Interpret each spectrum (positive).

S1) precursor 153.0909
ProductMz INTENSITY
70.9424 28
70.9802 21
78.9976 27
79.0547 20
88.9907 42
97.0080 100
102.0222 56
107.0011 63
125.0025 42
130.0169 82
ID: Ion formula probably C9H13O2+. This spectrum alone may not be enough to confirm it. Some main peaks are unassigned, so the spectrum may be mixed. Elutes at 0.9 min.

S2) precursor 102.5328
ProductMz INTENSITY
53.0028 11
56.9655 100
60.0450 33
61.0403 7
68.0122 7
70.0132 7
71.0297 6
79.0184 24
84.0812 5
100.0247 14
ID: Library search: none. No formula scored well. Elutes at 4.6 min.

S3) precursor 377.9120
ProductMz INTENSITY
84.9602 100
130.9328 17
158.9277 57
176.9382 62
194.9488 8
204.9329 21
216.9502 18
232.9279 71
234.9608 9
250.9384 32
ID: Reads as inorganic or metal-containing ion. Elutes at 1.5 min.

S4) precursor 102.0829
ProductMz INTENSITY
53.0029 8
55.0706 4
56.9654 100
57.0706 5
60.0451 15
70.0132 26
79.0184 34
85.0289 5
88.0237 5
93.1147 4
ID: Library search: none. No formula scored well. Elutes at 4.5 min.

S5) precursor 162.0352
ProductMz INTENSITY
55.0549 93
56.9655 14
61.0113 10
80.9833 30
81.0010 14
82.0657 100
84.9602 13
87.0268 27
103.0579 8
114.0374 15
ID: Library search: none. No formula scored well. Elutes at 5.6 min.

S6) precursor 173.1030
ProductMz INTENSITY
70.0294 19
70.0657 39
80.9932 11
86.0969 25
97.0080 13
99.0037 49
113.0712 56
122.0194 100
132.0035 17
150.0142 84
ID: Ion C6H13N4O2+, likely [M+H]+ of C6H12N4O2; structure open. Some main peaks are unassigned, so the spectrum may be mixed. Elutes at 4.2 min.

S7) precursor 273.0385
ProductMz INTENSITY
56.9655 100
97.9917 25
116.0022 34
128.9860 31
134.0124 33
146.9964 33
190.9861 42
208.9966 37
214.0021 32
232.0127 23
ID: Reads as calcium adduct ion (CaC8H13N2O6+). Elutes at 6.8 min.

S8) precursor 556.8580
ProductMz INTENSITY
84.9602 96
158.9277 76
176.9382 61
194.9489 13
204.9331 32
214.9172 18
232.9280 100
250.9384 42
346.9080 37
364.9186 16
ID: Reads as inorganic or metal-containing ion. Elutes at 1.5 min.

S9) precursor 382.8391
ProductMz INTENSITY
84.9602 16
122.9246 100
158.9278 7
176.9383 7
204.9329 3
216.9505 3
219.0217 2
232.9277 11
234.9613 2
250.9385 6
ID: Reads as inorganic or metal-containing ion. Elutes at 1.7 min.

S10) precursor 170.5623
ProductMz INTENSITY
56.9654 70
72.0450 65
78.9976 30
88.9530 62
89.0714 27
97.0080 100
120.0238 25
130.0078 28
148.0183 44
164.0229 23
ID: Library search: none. No formula scored well. Elutes at 4.9 min.

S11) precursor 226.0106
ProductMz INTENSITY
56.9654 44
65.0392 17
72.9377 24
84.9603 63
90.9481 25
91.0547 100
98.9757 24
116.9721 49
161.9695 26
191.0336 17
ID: Ion formula C7H9KNO5+; adduct and structure open. This ion alone may not settle the call. Some main peaks are unassigned, so the spectrum may be mixed. Elutes at 4.2 min.

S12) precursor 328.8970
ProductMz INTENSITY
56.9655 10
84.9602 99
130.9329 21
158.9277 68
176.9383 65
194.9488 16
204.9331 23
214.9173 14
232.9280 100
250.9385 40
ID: Reads as inorganic or metal-containing ion. Elutes at 1.5 min.

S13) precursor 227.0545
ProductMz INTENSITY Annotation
65.0392 51 C5H5+
79.0548 14 C6H7+
84.9602 9
89.0391 20 C7H5+
91.0547 13 C7H7+
95.0495 31 C6H7O+
121.0285 14 C7H5O2+
139.0388 9 C7H7O3+ loss of C3H4O3
163.0388 9 C9H7O3+ loss of CH2O2 + H2O
191.0338 100 C10H7O4+ loss of 2 H2O
ID: Tentatively Chorismic acid, C=C(OC1C=C(C(=O)O)C=CC1O)C(=O)O or a related isomer (C10H10O6, [M+H]+). Elutes at 5.6 min.
Structure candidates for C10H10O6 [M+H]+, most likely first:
Chorismic acid, C=C(OC1C=C(C(=O)O)C=CC1O)C(=O)O, p=0.11
Isochorismate, C=C(OC1C=CC=C(C(=O)O)C1O)C(=O)O, p=0.06
other, p=0.83

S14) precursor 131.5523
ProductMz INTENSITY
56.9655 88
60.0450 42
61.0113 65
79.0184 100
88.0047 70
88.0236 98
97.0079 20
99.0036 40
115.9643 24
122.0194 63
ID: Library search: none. No formula scored well. Elutes at 7.3 min.

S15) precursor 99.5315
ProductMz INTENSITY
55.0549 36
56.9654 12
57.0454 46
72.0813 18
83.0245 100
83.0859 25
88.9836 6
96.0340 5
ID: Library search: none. No formula scored well. Elutes at 7.3 min.

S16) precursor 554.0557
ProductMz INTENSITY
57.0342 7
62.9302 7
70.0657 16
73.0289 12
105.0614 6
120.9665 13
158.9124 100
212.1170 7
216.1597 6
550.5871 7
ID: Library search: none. No formula scored well. Small ions: 73.0289 C3H5O2+, 70.0657 C4H8N+, 57.0342 C3H5O+. Commonly read as 70.0657 (proline immonium), though other structures fit. Elutes at 5.9 min.

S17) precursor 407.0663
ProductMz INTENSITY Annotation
56.9654 46
67.0548 30 C5H7+
95.0860 40 C7H11+
98.9757 100 H3O4S+
116.9862 50 C4H2KN2+
123.0806 23 C8H11O+
149.0961 20 C10H13O+
158.9965 27
217.2687 22
323.1163 29
ID: Tentatively 3-Indolylmethyldesulfoglucosinolate, OCC1OC(SC(Cc2c[nH]c3ccccc23)=NO)C(O)C(O)C1O (C16H20N2O6S, [M+K]+). This ion alone may not settle the call. Elutes at 6.3 min.

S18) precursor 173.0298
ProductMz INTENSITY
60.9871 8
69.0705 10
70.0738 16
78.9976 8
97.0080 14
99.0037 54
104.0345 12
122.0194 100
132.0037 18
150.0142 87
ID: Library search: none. No formula scored well. Small ions: 104.0345 C3H6NO3+. Elutes at 6.7 min.

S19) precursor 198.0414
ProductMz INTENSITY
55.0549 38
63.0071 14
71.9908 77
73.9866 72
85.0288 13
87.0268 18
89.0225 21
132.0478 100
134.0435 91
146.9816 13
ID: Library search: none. No formula scored well. Small ions: 85.0288 C4H5O2+, 55.0549 C4H7+. Elutes at 2.2 min.

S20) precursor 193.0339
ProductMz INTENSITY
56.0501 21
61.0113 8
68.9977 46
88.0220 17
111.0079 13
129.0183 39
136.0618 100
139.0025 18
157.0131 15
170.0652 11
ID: Ion formula C6H9O7+; adduct and structure open. Some main peaks are unassigned, so the spectrum may be mixed. Elutes at 4.1 min.

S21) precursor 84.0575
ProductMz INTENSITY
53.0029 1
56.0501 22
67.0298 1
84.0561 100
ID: Ion C3H6N3+, likely [M+H]+ of C3H5N3; structure open. Elutes at 2.0 min.

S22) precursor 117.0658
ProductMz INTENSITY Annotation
56.9655 10
57.0453 7 C2H5N2+ loss of C2H4O2
58.0293 7 C2H4NO+ loss of C2H5NO
61.0113 18
69.0705 9
71.0690 6
72.0450 35 C3H6NO+ loss of CH3NO
75.0558 100 C2H7N2O+ loss of C2H2O
94.0367 6
115.0542 8
ID: Ion C4H9N2O2+, likely [M+H]+ of C4H8N2O2; structure open. This scan alone may not settle the call. Elutes at 5.1 min.
Structure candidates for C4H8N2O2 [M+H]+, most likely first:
CC(=O)NNC(C)=O, p=0.32
N-Acetylglycinamide, CC(=O)NCC(N)=O, p=0.15
other, p=0.53

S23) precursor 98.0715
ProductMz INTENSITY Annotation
53.0392 3
55.0185 4
55.0549 5
56.0501 100 C3H6N+ loss of CH2N2
57.0454 6 C2H5N2+ loss of C2H3N
70.0657 16
81.0341 2
81.0703 2
98.0717 52 C4H8N3+ (precursor)
ID: Ion C4H8N3+, likely [M+H]+ of C4H7N3; structure open. Elutes at 2.2 min.

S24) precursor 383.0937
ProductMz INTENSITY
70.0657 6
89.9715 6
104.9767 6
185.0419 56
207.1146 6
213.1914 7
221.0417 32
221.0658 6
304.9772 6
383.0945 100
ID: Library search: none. No formula scored well. Mass differences fit C6H10O5 to 221.0417. Small ions: 70.0657 C4H8N+. Elutes at 5.1 min.

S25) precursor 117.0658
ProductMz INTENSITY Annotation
56.9654 9
57.0453 9 C2H5N2+ loss of C2H4O2
57.9355 9
69.0340 13
72.0449 38 C3H6NO+ loss of CH3NO
75.0559 100 C2H7N2O+ loss of C2H2O
80.9454 11
81.0452 8 C4H5N2+ loss of 2 H2O
91.0546 8
115.0543 9
ID: Ion formula probably C4H9N2O2+. This ion alone may not settle the call. Elutes at 1.1 min.

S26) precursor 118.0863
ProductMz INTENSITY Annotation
54.0345 5 C3H4N+ loss of C2H8O2
55.0549 5 C4H7+ loss of CH5NO2
56.0501 5 C3H6N+ loss of C2H6O2
58.0658 31 C3H8N+ loss of C2H4O2
59.0736 30
71.9909 82
72.0814 34 C4H10N+ loss of CH2O2
94.9910 5
101.0298 5
118.0865 100 C5H12NO2+ (precursor)
ID: Ion formula C5H12NO2+; adduct and structure open. Elutes at 3.5 min.

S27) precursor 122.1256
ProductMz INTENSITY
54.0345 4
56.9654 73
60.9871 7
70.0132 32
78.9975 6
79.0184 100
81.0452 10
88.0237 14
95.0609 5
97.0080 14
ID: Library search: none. No formula scored well. Elutes at 4.4 min.

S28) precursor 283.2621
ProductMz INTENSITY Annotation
55.0549 70 C4H7+
67.0548 81 C5H7+
69.0704 63 C5H9+
79.0547 32 C6H7+
81.0704 100 C6H9+
83.0861 37 C6H11+
95.0859 71 C7H11+
109.1014 37 C8H13+
151.0345 34
283.2629 65 C18H35O2+ (precursor)
ID: Ion C18H35O2+, likely [M+H]+ of C18H34O2; structure open. Elutes at 3.2 min.

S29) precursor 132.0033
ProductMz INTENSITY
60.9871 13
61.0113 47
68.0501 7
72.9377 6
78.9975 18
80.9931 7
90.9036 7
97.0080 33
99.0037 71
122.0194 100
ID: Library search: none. No formula scored well. Elutes at 0.5 min.

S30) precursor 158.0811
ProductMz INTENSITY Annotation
56.9654 17
70.0657 100 C4H8N+ pyrrolinium (proline/pyrrolidine immonium)
78.9975 7
97.0080 21
112.0759 29 C6H10NO+ loss of CH2O2
116.0708 13 C5H10NO2+ loss of C2H2O
125.0026 15
135.0032 5
135.0329 6
158.0811 6 C7H12NO3+ (precursor)
ID: [M+H]+ of C7H11NO3, probably N-acetylproline, CC(=O)N1CCCC1C(=O)O. Class: Carboxylic acids and derivatives. Elutes at 4.7 min.
Structure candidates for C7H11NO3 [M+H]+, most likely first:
N-acetylproline, CC(=O)N1CCCC1C(=O)O, p=0.80
2-acetamidopent-4-enoic acid, C=CCC(NC(C)=O)C(=O)O, p=0.03
other, p=0.17

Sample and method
Species: Arabidopsis thaliana
Mass spectrometer: Q Exactive
Setting: ambient light
Time: 0 h after wounding
Material: leaves
Extract: methanol-water (1:1)
Method: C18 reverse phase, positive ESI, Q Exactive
Treatment: wounding
Genotype: sulfotransferase 2a mutant
Dataset: Athaliana WT mutant 0-6h positive mode
Accession: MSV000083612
